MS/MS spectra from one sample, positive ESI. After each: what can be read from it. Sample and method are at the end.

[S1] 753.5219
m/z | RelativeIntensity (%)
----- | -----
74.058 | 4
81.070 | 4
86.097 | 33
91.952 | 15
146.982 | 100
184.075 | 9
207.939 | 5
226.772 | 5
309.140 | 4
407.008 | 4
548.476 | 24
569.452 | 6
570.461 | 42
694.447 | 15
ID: Probably PC 32:2, C40H76NO8P, as [M+Na]+. The selected precursor is its M+1 isotope peak. Eluted at 7.4 min. Collision energy 27.5.

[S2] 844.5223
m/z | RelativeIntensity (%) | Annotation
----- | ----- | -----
59.912 | 8 | 
86.097 | 54 | C5H12N+
91.951 | 100 | 
162.956 | 88 | C2H5KO4P+
220.916 | 12 | 
241.189 | 11 | 
301.927 | 11 | 
395.704 | 11 | 
474.463 | 12 | 
488.256 | 13 | 
512.819 | 12 | 
593.448 | 11 | 
639.827 | 11 | 
785.450 | 14 | C43H71KO8P+
ID: Tentative composition C46H80KNO8P+. This ion alone may not settle the call. Eluted at 7.7 min. Collision energy 27.5.

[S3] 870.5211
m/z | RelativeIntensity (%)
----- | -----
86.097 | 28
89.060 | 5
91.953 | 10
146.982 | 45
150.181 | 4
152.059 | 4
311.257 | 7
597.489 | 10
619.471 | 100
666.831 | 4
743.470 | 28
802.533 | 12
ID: Low-mass fragments fit 89.060 C4H9O2+, 86.097 C5H12N+. Formula: undetermined. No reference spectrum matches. Eluted at 7.5 min. Collision energy 27.5.

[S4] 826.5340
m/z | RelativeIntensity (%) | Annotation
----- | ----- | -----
63.062 | 8 | 
86.097 | 45 | C5H12N+
91.949 | 19 | 
91.955 | 13 | 
123.011 | 8 | 
146.982 | 69 | C2H5NaO4P+
148.933 | 9 | 
184.074 | 80 | 
401.181 | 10 | 
465.135 | 9 | 
643.466 | 100 | 
767.465 | 11 | C43H69NaO8P+
ID: Ion C46H78NNaO8P+, likely [M+Na]+ of C46H78NO8P; structure open. Class: Glycerophospholipids. Eluted at 7.7 min. Collision energy 27.5.

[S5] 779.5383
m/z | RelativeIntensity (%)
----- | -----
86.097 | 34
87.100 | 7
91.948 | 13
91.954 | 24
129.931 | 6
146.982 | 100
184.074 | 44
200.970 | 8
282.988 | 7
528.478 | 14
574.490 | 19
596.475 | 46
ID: Tentatively the lipid PC 34:3 (C42H78NO8P, [M+Na]+). The selected precursor is its M+1 isotope peak. Eluted at 7.6 min. Collision energy 27.5.

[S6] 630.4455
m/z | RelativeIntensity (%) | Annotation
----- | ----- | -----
86.097 | 16 | C5H12N+
89.083 | 3 | 
91.952 | 15 | 
104.107 | 100 | C5H14NO+
146.982 | 22 | C2H5NaO4P+
290.810 | 3 | 
425.400 | 9 | C27H53O3+
571.375 | 89 | C29H57NaO7P+
614.930 | 4 | 
ID: Tentatively the lipid LPC 24:0 (C32H66NO7P, [M+Na]+). Eluted at 7.4 min. Collision energy 27.5.

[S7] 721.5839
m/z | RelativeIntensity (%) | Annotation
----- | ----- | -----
86.097 | 3 | 
91.951 | 6 | 
184.074 | 100 | C5H15NO4P+
ID: Ion C39H82N2O7P+, likely [M+H]+ of C39H81N2O7P; structure open. Eluted at 7.7 min. Collision energy 27.5.

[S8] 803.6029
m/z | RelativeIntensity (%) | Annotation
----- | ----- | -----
86.097 | 15 | C5H12N+
91.951 | 8 | 
146.982 | 26 | 
184.074 | 100 | C5H15NO4P+
453.135 | 2 | 
598.496 | 3 | 
619.470 | 4 | 
620.476 | 34 | 
744.464 | 4 | 
ID: Tentatively the lipid SM 42:7;O2 (C47H83N2O6P, [M+H]+). The spectrum may be mixed. Eluted at 7.6 min. Collision energy 27.5.

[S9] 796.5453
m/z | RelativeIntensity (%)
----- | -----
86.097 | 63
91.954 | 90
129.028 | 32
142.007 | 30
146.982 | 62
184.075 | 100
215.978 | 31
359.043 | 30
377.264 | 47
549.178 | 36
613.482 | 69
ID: Tentative composition C44H79NO9P+. Eluted at 7.4 min. Collision energy 27.5.

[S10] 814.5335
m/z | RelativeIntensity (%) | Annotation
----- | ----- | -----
86.097 | 28 | C5H12N+
91.948 | 31 | 
91.955 | 32 | 
121.940 | 10 | 
146.982 | 76 | C2H5NaO4P+
184.075 | 29 | 
631.471 | 100 | 
775.689 | 14 | 
ID: Ion C45H78NNaO8P+, likely [M+Na]+ of C45H78NO8P; structure open. This scan alone may not settle the call. Eluted at 7.6 min. Collision energy 27.5.

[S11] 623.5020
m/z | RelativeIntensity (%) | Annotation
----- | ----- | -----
54.017 | 24 | 
57.071 | 60 | C4H9+
62.002 | 18 | 
67.055 | 47 | C5H7+
69.070 | 27 | C5H9+
71.086 | 69 | C5H11+
79.055 | 40 | C6H7+
81.071 | 100 | C6H9+
85.102 | 33 | C6H13+
91.055 | 68 | C7H7+
93.071 | 79 | C7H9+
95.086 | 94 | C7H11+
105.070 | 31 | C8H9+
107.086 | 47 | C8H11+
109.102 | 41 | C8H13+
117.071 | 36 | C9H9+
119.086 | 53 | C9H11+
121.102 | 27 | C9H13+
131.086 | 37 | C10H11+
133.102 | 38 | C10H13+
145.102 | 26 | C11H13+
337.278 | 24 | 
475.659 | 29 | 
623.497 | 48 | 
ID: Tentative composition C41H67O4+. Eluted at 7.5 min. Collision energy 27.5.

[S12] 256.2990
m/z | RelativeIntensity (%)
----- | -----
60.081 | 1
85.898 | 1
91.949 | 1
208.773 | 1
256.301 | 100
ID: Composition C17H38N+; not identified further. Eluted at 7.5 min. Collision energy 27.5.

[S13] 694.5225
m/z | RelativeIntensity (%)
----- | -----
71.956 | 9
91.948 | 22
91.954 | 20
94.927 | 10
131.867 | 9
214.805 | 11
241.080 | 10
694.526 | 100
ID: Reads as inorganic or metal-containing ion. Eluted at 7.4 min. Collision energy 27.5.

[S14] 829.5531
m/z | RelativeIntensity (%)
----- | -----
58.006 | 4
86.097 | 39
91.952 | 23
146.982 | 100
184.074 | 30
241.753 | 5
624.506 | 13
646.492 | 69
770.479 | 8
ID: Tentatively the lipid PC 38:6 (C46H80NO8P, [M+Na]+). The selected precursor is its M+1 isotope peak. Eluted at 7.6 min. Collision energy 27.5.

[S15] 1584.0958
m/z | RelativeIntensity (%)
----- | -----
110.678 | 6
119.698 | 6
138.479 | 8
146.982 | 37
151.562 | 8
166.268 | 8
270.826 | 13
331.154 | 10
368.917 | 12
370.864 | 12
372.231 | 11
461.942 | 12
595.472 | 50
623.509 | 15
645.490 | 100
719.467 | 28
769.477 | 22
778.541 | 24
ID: Tentative composition C90H157N2O16P2+. This ion alone may not settle the call. Much of the strong signal is not assigned to this ion. Eluted at 7.7 min. Collision energy 27.5.

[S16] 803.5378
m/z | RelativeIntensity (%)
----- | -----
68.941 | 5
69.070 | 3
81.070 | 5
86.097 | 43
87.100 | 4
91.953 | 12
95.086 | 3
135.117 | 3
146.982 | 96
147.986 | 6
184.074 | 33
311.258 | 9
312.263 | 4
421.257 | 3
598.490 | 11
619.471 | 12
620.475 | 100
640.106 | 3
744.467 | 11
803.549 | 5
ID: Probably PC 36:5, C44H78NO8P, as [M+Na]+. The selected precursor is its M+1 isotope peak. Eluted at 7.4 min. Collision energy 27.5.

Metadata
Acquired on: Thermo Q Exactive Orbitrap
Run type: pooled QC
This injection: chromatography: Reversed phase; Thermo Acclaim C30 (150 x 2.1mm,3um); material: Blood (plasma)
Project: Diet modulates the protective effects of dimethyl fumarate mediated by the immunometabolic neutrophil receptor HCA2 - Lipidomics
Repository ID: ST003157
